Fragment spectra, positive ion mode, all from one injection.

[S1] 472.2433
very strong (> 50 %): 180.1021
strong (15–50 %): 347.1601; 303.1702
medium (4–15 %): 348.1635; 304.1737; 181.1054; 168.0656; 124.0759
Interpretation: Tentative composition C25H34N3O6+. This scan alone may not settle the call. Retention time: 3.4 min.
Peaks: 124.0759 = C7H10NO+ | 168.0656 = C8H10NO3+ | 180.1021 = C10H14NO2+ | 303.1702 = C17H23N2O3+ | 347.1601 = C18H23N2O5+

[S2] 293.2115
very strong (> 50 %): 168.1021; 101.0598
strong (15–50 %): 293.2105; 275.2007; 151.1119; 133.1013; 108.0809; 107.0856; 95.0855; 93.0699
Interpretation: Ion C18H29O3+, likely [M+H]+ of C18H28O3; structure open. Retention time: 3.4 min.
Peaks: 93.0699 = C7H9+ | 95.0855 = C7H11+ | 101.0598 = C5H9O2+ | 107.0856 = C8H11+ | 133.1013 = C10H13+ | 151.1119 = C10H15O+ | 275.2007 = C18H27O2+ loss of H2O | 293.2105 = precursor

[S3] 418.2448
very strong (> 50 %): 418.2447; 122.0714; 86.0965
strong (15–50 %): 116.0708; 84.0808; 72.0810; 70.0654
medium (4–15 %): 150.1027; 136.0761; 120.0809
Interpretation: [M+H]+ of C21H31N5O4; a weak lead is O=C1C(O)C2(CCCC2)C(O)C(=O)N1CCCCN1CCN(c2ncccn2)CC1 or something close to it. Retention time: 1.9 min.
Possible structures for C21H31N5O4 [M+H]+ (probability): O=C1C(O)C2(CCCC2)C(O)C(=O)N1CCCCN1CCN(c2ncccn2)CC1 (0.08) | O=C1CC2(CCC(O)C2)C(O)C(=O)N1CCCCN1CCN(c2ncccn2)CC1 (0.07) | something else (0.85)
Peaks: 70.0654 = C4H8N+ | 72.0810 = C4H10N+ | 84.0808 = C5H10N+ | 86.0965 = C5H12N+ | 116.0708 = C5H10NO2+ | 120.0809 = C8H10N+ | 122.0714 = C6H8N3+ | 136.0761 = C8H10NO+ | 150.1027 = C8H12N3+ | 418.2447 = precursor

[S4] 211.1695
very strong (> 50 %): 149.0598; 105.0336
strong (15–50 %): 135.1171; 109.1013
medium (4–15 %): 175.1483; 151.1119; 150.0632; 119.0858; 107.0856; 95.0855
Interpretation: Ion C13H23O2+, likely [M+H]+ of C13H22O2; structure open. Retention time: 3.4 min.

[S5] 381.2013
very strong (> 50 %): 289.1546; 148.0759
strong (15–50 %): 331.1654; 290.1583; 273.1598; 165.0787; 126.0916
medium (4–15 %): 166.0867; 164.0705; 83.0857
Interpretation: Likely metal adduct ion. Retention time: 3.4 min.

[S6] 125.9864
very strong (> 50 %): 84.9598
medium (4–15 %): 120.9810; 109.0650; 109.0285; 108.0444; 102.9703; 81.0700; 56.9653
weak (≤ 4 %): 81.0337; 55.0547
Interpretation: Probably not a sample metabolite as such: calcium adduct ion, CaC3H4NO2+. Retention time: 2.1 min.

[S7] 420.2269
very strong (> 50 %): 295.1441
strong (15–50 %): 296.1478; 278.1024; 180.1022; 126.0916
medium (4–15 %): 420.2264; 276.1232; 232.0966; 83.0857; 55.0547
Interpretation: Tentative composition C25H30N3O3+. Retention time: 3.5 min.
Peaks: 55.0547 = C4H7+ | 83.0857 = C6H11+ | 126.0916 = C7H12NO+ | 180.1022 = C10H14NO2+ | 232.0966 = C13H14NO3+ | 295.1441 = C18H19N2O2+ | 420.2264 = precursor

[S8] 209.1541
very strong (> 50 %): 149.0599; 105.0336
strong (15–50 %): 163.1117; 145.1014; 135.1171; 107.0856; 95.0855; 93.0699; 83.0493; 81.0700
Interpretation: Ion C13H21O2+, likely [M+H]+ of C13H20O2; structure open. Retention time: 3.5 min.
Possible structures for C13H20O2 [M+H]+ (probability): CC(=O)C=CC12OC1(C)CCCC2(C)C (0.12) | CC1=CC(=O)CC(C)(C)C1C=CC(C)O (0.06) | something else (0.82)
Peaks: 81.0700 = C6H9+ | 83.0493 = C5H7O+ | 93.0699 = C7H9+ | 95.0855 = C7H11+ | 105.0336 = C7H5O+ | 107.0856 = C8H11+ | 135.1171 = C10H15+ loss of C3H6O2 | 145.1014 = C11H13+ loss of C2H8O2 | 163.1117 = C11H15O+ loss of C2H6O

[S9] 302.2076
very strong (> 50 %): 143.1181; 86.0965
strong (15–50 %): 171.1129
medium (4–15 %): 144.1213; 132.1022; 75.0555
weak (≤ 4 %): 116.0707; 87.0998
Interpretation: [M+H]+ of C14H27N3O4; a weak lead is Gly-Leu-Ile, CCC(C)C(NC(=O)C(CC(C)C)NC(=O)CN)C(=O)O or something close to it. Retention time: 2.5 min.
Possible structures for C14H27N3O4 [M+H]+ (probability): Gly-Ile-Ile, CCC(C)C(NC(=O)C(NC(=O)CN)C(C)CC)C(=O)O (0.17) | Gly-Leu-Ile, CCC(C)C(NC(=O)C(CC(C)C)NC(=O)CN)C(=O)O (0.05) | Gly-Ile-Leu, CCC(C)C(NC(=O)CN)C(=O)NC(CC(C)C)C(=O)O (0.04) | something else (0.74)
Peaks: 75.0555 = C2H7N2O+ | 86.0965 = C5H12N+ | 132.1022 = C6H14NO2+ | 143.1181 = C7H15N2O+ | 171.1129 = C8H15N2O2+

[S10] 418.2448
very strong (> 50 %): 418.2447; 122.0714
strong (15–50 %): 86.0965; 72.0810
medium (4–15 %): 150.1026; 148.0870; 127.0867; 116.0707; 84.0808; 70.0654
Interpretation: [M+H]+ of C21H31N5O4; a weak lead is O=C1C(O)C2(CCCC2)C(O)C(=O)N1CCCCN1CCN(c2ncccn2)CC1 or something close to it. Retention time: 2.1 min.
Possible structures for C21H31N5O4 [M+H]+ (probability): O=C1C(O)C2(CCCC2)C(O)C(=O)N1CCCCN1CCN(c2ncccn2)CC1 (0.07) | O=C1CC2(CCC(O)C2)C(O)C(=O)N1CCCCN1CCN(c2ncccn2)CC1 (0.07) | something else (0.86)
Peaks: 70.0654 = C4H8N+ | 72.0810 = C4H10N+ | 84.0808 = C5H10N+ | 86.0965 = C5H12N+ | 116.0707 = C5H10NO2+ | 122.0714 = C6H8N3+ | 127.0867 = C6H11N2O+ | 148.0870 = C8H10N3+ | 150.1026 = C8H12N3+ | 418.2447 = precursor

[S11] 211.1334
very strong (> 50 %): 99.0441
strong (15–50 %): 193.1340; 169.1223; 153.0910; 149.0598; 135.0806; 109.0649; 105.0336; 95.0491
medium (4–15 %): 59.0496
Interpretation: Neutral losses: C2H2O to 169.1223. By mass alone: 169.1223 C10H17O2+, 135.0806 C9H11O+, 109.0649 C7H9O+, 99.0441 C5H7O2+, 95.0491 C6H7O+, 59.0496 C3H7O+. Retention time: 2.1 min.

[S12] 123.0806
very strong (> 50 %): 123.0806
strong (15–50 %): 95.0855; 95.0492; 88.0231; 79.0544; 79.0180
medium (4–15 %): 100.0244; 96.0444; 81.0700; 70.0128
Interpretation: Ion C8H11O+, likely [M+H]+ of C8H10O; structure open. Retention time: 1.9 min.
Possible structures for C8H10O [M+H]+ (probability): 1-Phenylethanol, CC(O)c1ccccc1 (0.12) | 2-Phenylethanol, OCCc1ccccc1 (0.05) | 2-Methylbenzyl alcohol, Cc1ccccc1CO (0.05) | something else (0.78)
Peaks: 79.0180 = C5H3O+ loss of C3H8 | 79.0544 = C6H7+ loss of C2H4O | 81.0700 = C6H9+ loss of C2H2O | 95.0492 = C6H7O+ loss of C2H4 | 95.0855 = C7H11+ loss of CO | 123.0806 = precursor

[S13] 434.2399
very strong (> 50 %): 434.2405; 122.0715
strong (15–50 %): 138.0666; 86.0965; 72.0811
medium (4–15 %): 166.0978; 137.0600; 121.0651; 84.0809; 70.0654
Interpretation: Ion C21H32N5O5+, likely [M+H]+ of C21H31N5O5; structure open. Retention time: 2.2 min.
Peaks: 70.0654 = C4H8N+ | 72.0811 = C4H10N+ | 84.0809 = C5H10N+ | 86.0965 = C5H12N+ | 121.0651 = C8H9O+ | 122.0715 = C6H8N3+ | 137.0600 = C8H9O2+ | 138.0666 = C6H8N3O+ | 166.0978 = C8H12N3O+ | 434.2405 = precursor

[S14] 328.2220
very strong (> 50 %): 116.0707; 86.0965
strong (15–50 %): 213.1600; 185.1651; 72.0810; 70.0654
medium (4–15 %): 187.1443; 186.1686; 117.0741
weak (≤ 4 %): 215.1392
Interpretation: [M+H]+ of C16H29N3O4; a weak lead is Leu-Val-Pro, CC(C)CC(N)C(=O)NC(C(=O)N1CCCC1C(=O)O)C(C)C or something close to it. Class: Carboxylic acids and derivatives. Retention time: 1.9 min.
Possible structures for C16H29N3O4 [M+H]+ (probability): Ile-Val-Pro, CCC(C)C(N)C(=O)NC(C(=O)N1CCCC1C(=O)O)C(C)C (0.10) | Val-Ile-Pro, CCC(C)C(NC(=O)C(N)C(C)C)C(=O)N1CCCC1C(=O)O (0.08) | Leu-Val-Pro, CC(C)CC(N)C(=O)NC(C(=O)N1CCCC1C(=O)O)C(C)C (0.06) | Val-Leu-Pro, CC(C)CC(NC(=O)C(N)C(C)C)C(=O)N1CCCC1C(=O)O (0.04) | something else (0.72)
Peaks: 70.0654 = C4H8N+ | 72.0810 = C4H10N+ | 86.0965 = C5H12N+ | 116.0707 = C5H10NO2+ | 185.1651 = C10H21N2O+ | 187.1443 = C9H19N2O2+ | 213.1600 = C11H21N2O2+

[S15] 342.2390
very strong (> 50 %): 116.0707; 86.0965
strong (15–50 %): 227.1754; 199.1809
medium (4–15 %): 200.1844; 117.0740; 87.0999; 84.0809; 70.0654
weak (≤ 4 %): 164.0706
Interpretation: [M+H]+ of C17H31N3O4; a weak lead is Ile-Ile-Pro, CCC(C)C(N)C(=O)NC(C(=O)N1CCCC1C(=O)O)C(C)CC or something close to it. Class: Carboxylic acids and derivatives. Retention time: 2.3 min.
Possible structures for C17H31N3O4 [M+H]+ (probability): Ile-Ile-Pro, CCC(C)C(N)C(=O)NC(C(=O)N1CCCC1C(=O)O)C(C)CC (0.25) | Ile-Leu-Pro, CCC(C)C(N)C(=O)NC(CC(C)C)C(=O)N1CCCC1C(=O)O (0.08) | Leu-Ile-Pro, CCC(C)C(NC(=O)C(N)CC(C)C)C(=O)N1CCCC1C(=O)O (0.05) | Leu-Leu-Pro, CC(C)CC(N)C(=O)NC(CC(C)C)C(=O)N1CCCC1C(=O)O (0.05) | something else (0.57)
Peaks: 70.0654 = C4H8N+ | 84.0809 = C5H10N+ | 86.0965 = C5H12N+ | 116.0707 = C5H10NO2+ | 199.1809 = C11H23N2O+ | 227.1754 = C12H23N2O2+

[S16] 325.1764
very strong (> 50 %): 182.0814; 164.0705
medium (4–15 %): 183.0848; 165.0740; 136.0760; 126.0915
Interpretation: Tentative composition C16H25N2O5+. This spectrum alone may not be enough to confirm it. Retention time: 2.9 min.
Peaks: 126.0915 = C7H12NO+ | 136.0760 = C8H10NO+ | 164.0705 = C9H10NO2+ | 182.0814 = C9H12NO3+

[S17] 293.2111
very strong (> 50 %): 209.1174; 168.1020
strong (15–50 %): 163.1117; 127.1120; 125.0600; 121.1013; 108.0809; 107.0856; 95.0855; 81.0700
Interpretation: Ion C18H29O3+, likely [M+H]+ of C18H28O3; structure open. Retention time: 3.6 min.
Peaks: 81.0700 = C6H9+ | 95.0855 = C7H11+ | 107.0856 = C8H11+ | 121.1013 = C9H13+ | 125.0600 = C7H9O2+ | 127.1120 = C8H15O+ | 163.1117 = C11H15O+ | 209.1174 = C12H17O3+ loss of C6H12

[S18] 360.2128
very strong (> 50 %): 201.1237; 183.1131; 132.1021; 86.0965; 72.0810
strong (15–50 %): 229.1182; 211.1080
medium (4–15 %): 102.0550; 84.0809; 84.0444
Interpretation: Ion C16H30N3O6+, likely [M+H]+ of C16H29N3O6; structure open. Retention time: 2.1 min.
Possible structures for C16H29N3O6 [M+H]+ (probability): Glu-Val-Leu, CC(C)CC(NC(=O)C(NC(=O)C(N)CCC(=O)O)C(C)C)C(=O)O (0.09) | Glu-Val-Ile, CCC(C)C(NC(=O)C(NC(=O)C(N)CCC(=O)O)C(C)C)C(=O)O (0.03) | something else (0.88)
Peaks: 72.0810 = C4H10N+ | 84.0444 = C4H6NO+ | 84.0809 = C5H10N+ | 86.0965 = C5H12N+ | 102.0550 = C4H8NO2+ | 132.1021 = C6H14NO2+ | 183.1131 = C9H15N2O2+ | 201.1237 = C9H17N2O3+ | 211.1080 = C10H15N2O3+ | 229.1182 = C10H17N2O4+

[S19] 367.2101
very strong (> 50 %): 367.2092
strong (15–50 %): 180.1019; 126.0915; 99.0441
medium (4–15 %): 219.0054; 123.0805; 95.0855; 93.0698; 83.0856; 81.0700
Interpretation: By mass alone: 126.0915 C7H12NO+, 123.0805 C8H11O+, 99.0441 C5H7O2+, 95.0855 C7H11+, 93.0698 C7H9+, 83.0856 C6H11+, 81.0700 C6H9+. Retention time: 3.5 min.

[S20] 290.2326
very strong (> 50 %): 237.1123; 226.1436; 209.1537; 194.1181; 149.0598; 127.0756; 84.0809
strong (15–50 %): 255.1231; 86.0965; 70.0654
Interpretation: Tentative composition C15H32NO4+. Retention time: 2.6 min.
Peaks: 70.0654 = C4H8N+ | 84.0809 = C5H10N+ | 86.0965 = C5H12N+ | 127.0756 = C7H11O2+ | 209.1537 = C13H21O2+ loss of C2H11NO2

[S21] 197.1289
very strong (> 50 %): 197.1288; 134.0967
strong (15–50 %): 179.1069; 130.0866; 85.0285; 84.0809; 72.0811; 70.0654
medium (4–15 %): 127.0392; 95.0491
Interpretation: Tentative composition C10H17N2O2+. Retention time: 1.8 min.
Peaks: 70.0654 = C4H8N+ | 72.0811 = C4H10N+ | 84.0809 = C5H10N+ | 85.0285 = C4H5O2+ | 95.0491 = C6H7O+ | 130.0866 = C6H12NO2+ loss of C4H5N | 134.0967 = C9H12N+ loss of CH5NO2 | 197.1288 = precursor

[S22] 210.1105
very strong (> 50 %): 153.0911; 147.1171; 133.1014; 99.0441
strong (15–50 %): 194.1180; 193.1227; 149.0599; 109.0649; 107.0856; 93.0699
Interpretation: Tentative composition C9H17NNaO3+. Another ion of the same compound would help confirm this. Retention time: 2.5 min.
Peaks: 93.0699 = C7H9+ | 99.0441 = C5H7O2+ | 107.0856 = C8H11+ | 109.0649 = C7H9O+ | 153.0911 = C9H13O2+ loss of H4NNaO

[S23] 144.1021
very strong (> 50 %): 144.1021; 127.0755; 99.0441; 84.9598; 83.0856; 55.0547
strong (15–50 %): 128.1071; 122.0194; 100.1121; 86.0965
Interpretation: Tentative composition C7H14NO2+. Retention time: 1.9 min.
Peaks: 55.0547 = C4H7+ loss of C3H7NO2 | 83.0856 = C6H11+ loss of CH3NO2 | 86.0965 = C5H12N+ loss of C2H2O2 | 99.0441 = C5H7O2+ loss of C2H7N | 100.1121 = C6H14N+ loss of CO2 | 127.0755 = C7H11O2+ loss of NH3 | 144.1021 = precursor

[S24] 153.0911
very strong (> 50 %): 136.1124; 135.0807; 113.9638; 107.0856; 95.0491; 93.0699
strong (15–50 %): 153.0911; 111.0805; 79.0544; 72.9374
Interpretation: Neutral losses: H2O to 135.0807, C2H2O to 111.0805, CH2O2 to 107.0856, C2H4O2 to 93.0699. By mass alone: 135.0807 C9H11O+, 111.0805 C7H11O+, 107.0856 C8H11+, 95.0491 C6H7O+, 93.0699 C7H9+, 79.0544 C6H7+. Retention time: 2.2 min.

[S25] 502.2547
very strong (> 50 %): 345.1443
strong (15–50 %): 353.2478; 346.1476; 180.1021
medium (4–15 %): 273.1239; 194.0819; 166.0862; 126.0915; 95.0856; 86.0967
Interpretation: Tentative composition C26H36N3O7+. Retention time: 3.7 min.
Possible structures for C26H35N3O7 [M+H]+ (probability): CC1=CC(O)CC(=O)Cc2nc(co2)C(=O)NC(C)C(=O)OC(C(C)C)C(C)C=CC(=O)NCC=C1 (0.15) | something else (0.85)
Peaks: 86.0967 = C5H12N+ | 95.0856 = C7H11+ | 126.0915 = C7H12NO+ | 166.0862 = C9H12NO2+ | 180.1021 = C10H14NO2+ | 194.0819 = C10H12NO3+ | 273.1239 = C15H17N2O3+ | 345.1443 = C18H21N2O5+ | 353.2478 = C24H33O2+

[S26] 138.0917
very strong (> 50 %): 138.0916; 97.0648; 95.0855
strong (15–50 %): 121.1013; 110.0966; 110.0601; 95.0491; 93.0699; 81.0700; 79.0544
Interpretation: Tentative composition C8H12NO+. Retention time: 2.6 min.
Peaks: 79.0544 = C6H7+ loss of C2H5NO | 81.0700 = C6H9+ loss of C2H3NO | 93.0699 = C7H9+ loss of CH3NO | 95.0491 = C6H7O+ loss of C2H5N | 95.0855 = C7H11+ loss of HNCO | 97.0648 = C6H9O+ loss of C2H3N | 110.0601 = C6H8NO+ loss of C2H4 | 110.0966 = C7H12N+ loss of CO | 138.0916 = precursor

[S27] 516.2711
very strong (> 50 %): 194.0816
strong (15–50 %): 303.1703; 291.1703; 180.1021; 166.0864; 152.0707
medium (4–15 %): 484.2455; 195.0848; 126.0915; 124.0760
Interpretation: By mass alone: 166.0864 C9H12NO2+, 152.0707 C8H10NO2+, 126.0915 C7H12NO+, 124.0760 C7H10NO+. Formula candidates: C27H38N3O7+ (96% of fragment height). Retention time: 3.6 min.

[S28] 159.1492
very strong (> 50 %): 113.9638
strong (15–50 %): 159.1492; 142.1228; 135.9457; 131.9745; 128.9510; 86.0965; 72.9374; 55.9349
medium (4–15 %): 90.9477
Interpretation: Composition C8H19N2O+; not identified further. Much of the strong signal is not assigned to this ion. Retention time: 1.8 min.

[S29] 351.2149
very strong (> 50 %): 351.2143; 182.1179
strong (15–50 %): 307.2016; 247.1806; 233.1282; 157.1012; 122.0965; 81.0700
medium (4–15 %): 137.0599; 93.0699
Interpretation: Tentative composition C18H32NaO5+. Another ion of the same compound would help confirm this. Retention time: 3.7 min.

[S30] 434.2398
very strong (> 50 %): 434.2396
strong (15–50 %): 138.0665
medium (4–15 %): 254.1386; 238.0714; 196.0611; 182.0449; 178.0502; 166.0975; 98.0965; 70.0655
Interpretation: Ion C21H32N5O5+, likely [M+H]+ of C21H31N5O5; structure open. Retention time: 1.8 min.
Possible structures for C21H31N5O5 [M+H]+ (probability): O=C1CC2(CCC(O)C2)C(O)C(=O)N1CCCCN1CCN(c2ncc(O)cn2)CC1 (in silico) (0.10) | O=C1CC2(CCCC2)C(O)C(=O)N1CCC(O)CN1CCN(c2ncc(O)cn2)CC1 (in silico) (0.09) | something else (0.81)
Peaks: 70.0655 = C4H8N+ | 98.0965 = C6H12N+ | 138.0665 = C6H8N3O+ | 166.0975 = C8H12N3O+ | 178.0502 = C9H8NO3+ | 182.0449 = C8H8NO4+ | 238.0714 = C11H12NO5+ | 254.1386 = C13H20NO4+ | 434.2396 = precursor

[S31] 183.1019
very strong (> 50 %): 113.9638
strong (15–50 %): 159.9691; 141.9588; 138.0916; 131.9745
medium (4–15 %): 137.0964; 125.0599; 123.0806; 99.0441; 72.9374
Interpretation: Ion C10H15O3+, likely [M+H]+ of C10H14O3; structure open. Much of the strong signal is not assigned to this ion. Retention time: 2.4 min.

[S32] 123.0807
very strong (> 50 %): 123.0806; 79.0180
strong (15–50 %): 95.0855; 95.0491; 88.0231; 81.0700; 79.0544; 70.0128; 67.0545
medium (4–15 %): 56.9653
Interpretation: Ion C8H11O+, likely [M+H]+ of C8H10O; structure open. Retention time: 2.2 min.
Peaks: 67.0545 = C5H7+ loss of C3H4O | 79.0180 = C5H3O+ loss of C3H8 | 79.0544 = C6H7+ loss of C2H4O | 81.0700 = C6H9+ loss of C2H2O | 95.0491 = C6H7O+ loss of C2H4 | 95.0855 = C7H11+ loss of CO | 123.0806 = precursor

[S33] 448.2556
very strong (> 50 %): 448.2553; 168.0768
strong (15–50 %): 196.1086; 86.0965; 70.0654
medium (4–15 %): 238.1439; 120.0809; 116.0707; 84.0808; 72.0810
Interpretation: Ion C22H34N5O5+, likely [M+H]+ of C22H33N5O5; structure open. Class: Diazinanes. Retention time: 2.3 min.
Possible structures for C22H33N5O5 [M+H]+ (probability): COc1nc(N2CCN(CCCCN3C(=O)CC4(CCCC4)C(O)C3=O)CC2)ncc1O (0.28) | COc1nc(N2CCN(CCCCN3C(=O)CC4(CCC(O)C4)CC3=O)CC2)ncc1O (in silico) (0.06) | something else (0.66)
Peaks: 70.0654 = C4H8N+ | 72.0810 = C4H10N+ | 84.0808 = C5H10N+ | 86.0965 = C5H12N+ | 116.0707 = C5H10NO2+ | 120.0809 = C8H10N+ | 168.0768 = C7H10N3O2+ | 196.1086 = C9H14N3O2+ | 238.1439 = C13H20NO3+ | 448.2553 = precursor

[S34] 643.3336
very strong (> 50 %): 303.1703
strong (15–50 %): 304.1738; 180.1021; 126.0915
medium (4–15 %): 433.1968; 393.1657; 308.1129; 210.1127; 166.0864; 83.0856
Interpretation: Ion C33H47N4O9+, likely [M+H]+ of C33H46N4O9; structure open. This scan alone may not settle the call. Retention time: 3.6 min.
Peaks: 83.0856 = C6H11+ | 126.0915 = C7H12NO+ | 166.0864 = C9H12NO2+ | 180.1021 = C10H14NO2+ | 210.1127 = C11H16NO3+ | 303.1703 = C17H23N2O3+ | 308.1129 = C15H18NO6+ | 393.1657 = C19H25N2O7+ | 433.1968 = C22H29N2O7+
